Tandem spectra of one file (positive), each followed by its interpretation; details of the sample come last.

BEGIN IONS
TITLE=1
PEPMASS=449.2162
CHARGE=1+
109.065 51 C7H9O+
123.080 44 C8H11O+
165.091 62 C10H13O2+
179.106 48 C11H15O2+
181.085 52 C10H13O3+
245.117 48
257.153 45 C17H21O2+
353.173 60 C22H25O4+ (C2H8O4 lost)
371.185 70 C22H27O5+ (C2H6O3 lost)
387.176 49
389.158 63 C21H25O7+ (C3H8O lost)
403.171 51
405.183 95
413.195 61 C24H29O6+ (2 H2O lost)
417.145 82
417.194 84
431.157 100
431.213 75
END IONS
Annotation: Tentative composition C24H33O8+. Estimated probability 0.83. Observed at 6.6 min.

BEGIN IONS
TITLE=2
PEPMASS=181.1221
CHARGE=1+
93.069 1 C7H9+ (C4H8O2 lost)
95.085 1 C7H11+ (C4H6O2 lost)
107.085 2 C8H11+ (C3H6O2 lost)
121.064 1 C8H9O+ (C3H8O lost)
121.101 3 C9H13+ (C2H4O2 lost)
123.080 1 C8H11O+ (C3H6O lost)
125.059 1 C7H9O2+ (C4H8 lost)
135.080 1 C9H11O+ (C2H6O lost)
135.116 5 C10H15+ (CH2O2 lost)
139.075 2 C8H11O2+ (C3H6 lost)
145.100 1 C11H13+ (2 H2O lost)
149.059 1
153.069 1
153.090 1 C9H13O2+ (C2H4 lost)
163.075 1
163.111 8 C11H15O+ (H2O lost)
166.077 2
181.121 100 C11H17O2+ (precursor)
END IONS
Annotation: [M+H]+ of C11H16O2, probably Dihydroactinidiolide, CC1(C)CCCC2(C)OC(=O)C=C12. Class: Benzofurans. Estimated probability 0.81. Observed at 6.9 min.
Chance of each structure for C11H16O2 [M+H]+: Dihydroactinidiolide, CC1(C)CCCC2(C)OC(=O)C=C12, p=81%; not listed, p=19%

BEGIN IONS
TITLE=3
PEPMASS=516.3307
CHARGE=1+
121.064 2 C8H9O+
248.128 2 C14H18NO3+
248.166 1
264.159 1
266.174 16 C15H24NO3+
304.225 1
324.160 2
340.193 1
382.200 2
383.209 1
388.301 1
412.156 1
416.277 3 C25H38NO4+
466.142 6
480.305 1
498.235 2
498.318 38 C30H44NO5+ (H2O lost)
516.328 100 C30H46NO6+ (precursor)
END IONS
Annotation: Tentative composition C30H46NO6+. Estimated probability 0.78. Observed at 6.5 min.

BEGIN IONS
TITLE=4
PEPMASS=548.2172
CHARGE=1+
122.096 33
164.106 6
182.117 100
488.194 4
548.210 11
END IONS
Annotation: Tentative formulas, best first: C20H38NO16+, score 0.66; C24H40NO9P2+, score 0.24. Under C20H38NO16+: peaks explained: 182.117 C10H16NO2+, 164.106 C10H14NO+, 122.096 C8H12N+. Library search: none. Observed at 6.7 min.

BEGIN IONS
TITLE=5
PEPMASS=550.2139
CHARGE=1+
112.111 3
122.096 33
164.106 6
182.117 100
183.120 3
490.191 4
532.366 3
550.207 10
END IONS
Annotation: Tentative formulas, best first: C23H36NO14+, score 0.65. The first would be C23H32O14 as [M+NH4]+. Under C23H36NO14+: fragment formulas: 490.191 C21H32NO12+, 182.117 C10H16NO2+, 164.106 C10H14NO+. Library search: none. Observed at 6.7 min.

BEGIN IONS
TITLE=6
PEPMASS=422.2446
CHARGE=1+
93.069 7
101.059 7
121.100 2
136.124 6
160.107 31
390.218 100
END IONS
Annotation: Precursor loses CH4O to 390.218. Small ions: 160.107 C6H14N3O2+, 93.069 C7H9+. Formula: undetermined. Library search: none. Observed at 7.1 min.

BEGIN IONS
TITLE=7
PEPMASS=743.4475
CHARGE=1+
127.970 1
163.111 1
184.074 1 C12H10NO+
194.154 1 C12H20NO+
212.164 5 C12H22NO2+
255.251 1
287.057 1
319.057 1
417.183 1
517.319 1
588.591 1
598.352 1
689.408 3
707.424 9 C41H59N2O8+ (2 H2O lost)
708.422 3
725.435 27 C41H61N2O9+ (H2O lost)
726.438 11
743.445 100 C41H63N2O10+ (precursor)
END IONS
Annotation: Tentative composition C41H63N2O10+. Estimated probability 0.60. Observed at 7.3 min.

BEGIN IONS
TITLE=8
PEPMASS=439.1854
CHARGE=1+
191.106 2
225.148 2
243.114 7
311.137 4
323.137 34 C19H19N2O3+
337.153 9 C20H21N2O3+
347.136 5
353.146 2
361.153 16 C22H21N2O3+ (C2H6O3 lost)
363.168 2
365.148 100 C21H21N2O4+ (C3H6O2 lost)
379.161 4
389.147 6 C23H21N2O4+ (CH6O2 lost)
397.173 26 C22H25N2O5+ (C2H2O lost)
407.162 7
421.167 7
END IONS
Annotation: C24H27N2O6+; most likely C24H26N2O6 as [M+H]+. No structure assigned. Estimated probability 0.87. Observed at 7.4 min.

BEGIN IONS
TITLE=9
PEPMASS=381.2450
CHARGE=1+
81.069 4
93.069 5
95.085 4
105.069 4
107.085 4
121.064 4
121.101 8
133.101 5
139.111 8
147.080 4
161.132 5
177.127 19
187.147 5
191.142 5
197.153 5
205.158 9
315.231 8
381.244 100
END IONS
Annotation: Tentative formulas, best first: C22H37O3S+, score 0.51. Under C22H37O3S+: peaks explained: 315.231 C21H31O2+, 205.158 C14H21O+, 197.153 C12H21O2+, 191.142 C13H19O+, 187.147 C14H19+, 177.127 C12H17O+, 161.132 C12H17+, 147.080 C10H11O+, 139.111 C9H15O+, 133.101 C10H13+, 121.101 C9H13+, 121.064 C8H9O+, 107.085 C8H11+, 105.069 C8H9+, 95.085 C7H11+, 93.069 C7H9+, 81.069 C6H9+. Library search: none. Observed at 6.9 min.

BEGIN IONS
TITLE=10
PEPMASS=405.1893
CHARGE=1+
285.146 3 C18H21O3+
299.163 4 C19H23O3+
309.146 4 C20H21O3+ (C2H8O4 lost)
313.141 4 C19H21O4+ (C3H8O3 lost)
327.157 6 C20H23O4+ (C2H6O3 lost)
329.134 4
341.172 6 C21H25O4+ (CH2O2 + H2O lost)
343.186 3
345.131 5 C19H21O6+ (C3H8O lost)
345.167 7 C20H25O5+ (C2H4O2 lost)
359.181 6
361.158 5
369.166 4 C22H25O5+ (2 H2O lost)
373.122 6
373.161 7
387.176 11
387.221 3
405.189 100 C22H29O7+ (precursor)
END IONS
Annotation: C22H29O7+; most likely C22H28O7 as [M+H]+. No structure assigned. Class: Prenol lipids. Estimated probability 0.84. Observed at 6.5 min.

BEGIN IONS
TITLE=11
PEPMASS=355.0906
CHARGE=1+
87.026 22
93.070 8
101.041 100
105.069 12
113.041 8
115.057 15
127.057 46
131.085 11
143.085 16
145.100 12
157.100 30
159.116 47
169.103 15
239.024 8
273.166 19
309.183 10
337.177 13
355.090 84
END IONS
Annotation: Small ions: 157.100 C12H13+, 145.100 C11H13+, 143.085 C11H11+, 131.085 C10H11+, 105.069 C8H9+, 93.070 C7H9+. Formula: undetermined. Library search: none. Observed at 6.5 min.

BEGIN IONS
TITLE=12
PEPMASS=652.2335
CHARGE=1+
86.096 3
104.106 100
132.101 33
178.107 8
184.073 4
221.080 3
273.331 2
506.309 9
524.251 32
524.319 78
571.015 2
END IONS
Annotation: Small ions: 132.101 C6H14NO2+, 104.106 C5H14NO+. Formula: undetermined. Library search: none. Observed at 7.3 min.

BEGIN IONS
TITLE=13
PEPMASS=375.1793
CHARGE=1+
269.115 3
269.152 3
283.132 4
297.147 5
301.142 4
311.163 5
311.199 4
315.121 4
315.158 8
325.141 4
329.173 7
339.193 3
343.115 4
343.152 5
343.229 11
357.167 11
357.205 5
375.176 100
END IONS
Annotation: Precursor loses H2O to 357.167, CH4O to 343.152, CH2O2 to 329.173, C2H4O2 to 315.158. Formula: undetermined. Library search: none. Observed at 6.7 min.

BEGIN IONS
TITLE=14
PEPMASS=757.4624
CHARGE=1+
131.856 1
149.871 1
151.833 1
184.074 3 C12H10NO+
211.073 1
214.929 1
338.254 1
415.201 1
502.336 3 C26H48NO8+
522.938 1
615.185 1
661.415 2
665.910 1
679.428 10 C40H59N2O7+ (C2H6O3 lost)
697.438 50 C40H61N2O8+ (C2H4O2 lost)
698.439 7
739.435 4
757.460 100 C42H65N2O10+ (precursor)
END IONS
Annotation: Tentative composition C42H65N2O10+. A better scan would help confirm this. Estimated probability 0.86. Observed at 7.2 min.

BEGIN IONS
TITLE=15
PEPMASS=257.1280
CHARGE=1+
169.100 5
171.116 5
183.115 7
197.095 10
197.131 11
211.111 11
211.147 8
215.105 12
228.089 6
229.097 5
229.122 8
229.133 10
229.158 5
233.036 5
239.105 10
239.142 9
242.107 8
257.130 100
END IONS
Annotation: Tentative composition C15H17N2O2+. Observed at 6.5 min.

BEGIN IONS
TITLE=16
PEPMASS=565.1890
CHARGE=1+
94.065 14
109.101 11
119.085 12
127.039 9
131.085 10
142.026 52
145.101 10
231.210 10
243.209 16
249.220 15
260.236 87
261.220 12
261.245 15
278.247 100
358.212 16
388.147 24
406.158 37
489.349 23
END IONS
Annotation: Small ions: 145.101 C11H13+, 131.085 C10H11+, 127.039 C6H7O3+, 119.085 C9H11+, 109.101 C8H13+, 94.065 C6H8N+. Formula: undetermined. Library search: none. Observed at 6.9 min.

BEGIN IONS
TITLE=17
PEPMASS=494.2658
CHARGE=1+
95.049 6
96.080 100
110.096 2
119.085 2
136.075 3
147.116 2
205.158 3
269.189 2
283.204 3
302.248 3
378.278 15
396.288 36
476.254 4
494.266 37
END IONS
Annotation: Precursor loses H3PO4 to 396.288. Small ions: 96.080 C6H10N+, 95.049 C6H7O+. Formula: undetermined. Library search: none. Observed at 6.8 min.

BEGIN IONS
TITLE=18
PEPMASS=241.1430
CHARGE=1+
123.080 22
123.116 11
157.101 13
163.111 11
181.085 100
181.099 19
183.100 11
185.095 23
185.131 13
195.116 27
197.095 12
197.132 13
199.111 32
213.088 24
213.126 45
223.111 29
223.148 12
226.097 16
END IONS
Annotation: Composition C13H21O4+; not identified further. A better scan would help confirm this. Observed at 6.9 min.

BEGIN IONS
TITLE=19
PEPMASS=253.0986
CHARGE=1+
197.036 3
198.043 7
211.051 100 C11H12ClO2+ (C3H6 lost)
211.132 2
217.121 4
218.129 6
225.067 9 C12H14ClO2+ (C2H4 lost)
253.099 97 C14H18ClO2+ (precursor)
END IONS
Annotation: Tentative composition C14H18ClO2+. Estimated probability 0.53. Observed at 7.1 min.

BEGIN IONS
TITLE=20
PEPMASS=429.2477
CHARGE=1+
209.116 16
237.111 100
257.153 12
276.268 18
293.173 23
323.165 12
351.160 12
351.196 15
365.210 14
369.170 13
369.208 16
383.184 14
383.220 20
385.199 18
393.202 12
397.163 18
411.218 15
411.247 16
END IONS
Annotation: Tentative composition C22H37O8+. A better scan would help confirm this. Observed at 7.2 min.

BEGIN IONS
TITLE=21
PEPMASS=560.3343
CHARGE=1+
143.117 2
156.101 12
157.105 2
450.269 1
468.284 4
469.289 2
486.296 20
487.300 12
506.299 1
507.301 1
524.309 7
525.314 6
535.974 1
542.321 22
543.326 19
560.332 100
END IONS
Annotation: Precursor loses H2O to 542.321. Small ions: 156.101 C8H14NO2+, 143.117 C7H15N2O+. Tentative formulas, best first: C30H46N3O7+, score 0.09. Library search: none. Observed at 6.7 min.

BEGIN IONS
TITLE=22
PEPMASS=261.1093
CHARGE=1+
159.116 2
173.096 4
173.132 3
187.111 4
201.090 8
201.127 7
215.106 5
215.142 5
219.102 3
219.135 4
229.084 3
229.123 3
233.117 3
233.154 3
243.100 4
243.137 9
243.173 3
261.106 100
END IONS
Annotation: Tentative composition C13H18NaO4+. A better scan would help confirm this. Observed at 6.7 min.

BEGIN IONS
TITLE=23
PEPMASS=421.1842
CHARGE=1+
109.065 3 C7H9O+
135.080 3 C9H11O+
283.132 3 C18H19O3+
301.144 3
315.159 4 C19H23O4+
343.153 4 C20H23O5+ (C2H6O3 lost)
343.190 3 C21H27O4+ (CH2O4 lost)
357.168 3 C21H25O5+ (CH2O2 + H2O lost)
357.205 3
361.161 4 C20H25O6+ (C2H4O2 lost)
377.194 4 C21H29O6+ (CO2 lost)
385.163 3 C22H25O6+ (2 H2O lost)
385.200 3
389.157 10 C21H25O7+ (CH4O lost)
389.196 3
403.169 6
403.218 5
421.181 100 C22H29O8+ (precursor)
END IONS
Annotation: C22H29O8+; most likely C22H28O8 as [M+H]+. No structure assigned. A better scan would help confirm this. Estimated probability 0.79. Observed at 6.8 min.

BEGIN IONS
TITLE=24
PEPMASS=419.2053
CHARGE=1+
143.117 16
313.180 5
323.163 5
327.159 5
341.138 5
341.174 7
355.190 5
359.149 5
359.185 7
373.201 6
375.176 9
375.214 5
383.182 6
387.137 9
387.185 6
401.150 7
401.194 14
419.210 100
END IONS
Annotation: Precursor loses H2O to 401.194, 2 H2O to 383.182, CO2 to 375.214. Small ions: 143.117 C7H15N2O+. Formula: undetermined. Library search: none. Observed at 6.8 min.

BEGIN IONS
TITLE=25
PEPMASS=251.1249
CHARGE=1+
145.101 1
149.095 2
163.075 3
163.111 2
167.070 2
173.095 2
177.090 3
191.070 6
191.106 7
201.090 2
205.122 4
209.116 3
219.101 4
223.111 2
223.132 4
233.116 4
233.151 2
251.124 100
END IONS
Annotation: Tentative composition C12H20NaO4+. This spectrum alone may not be enough to confirm it. Observed at 6.6 min.

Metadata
Source given for the study: environmental samples
Mass spectrometer: LTQ Orbitrap Elite
Study design: Coastal water and aerosol samples were collected near a sewage-polluted river mouth and at a reference site to test whether coastal water pollution transfers to air in sea spray aerosol. Non-targeted LC-MS/MS was used to find chemical links between polluted water and aerosol.
Material: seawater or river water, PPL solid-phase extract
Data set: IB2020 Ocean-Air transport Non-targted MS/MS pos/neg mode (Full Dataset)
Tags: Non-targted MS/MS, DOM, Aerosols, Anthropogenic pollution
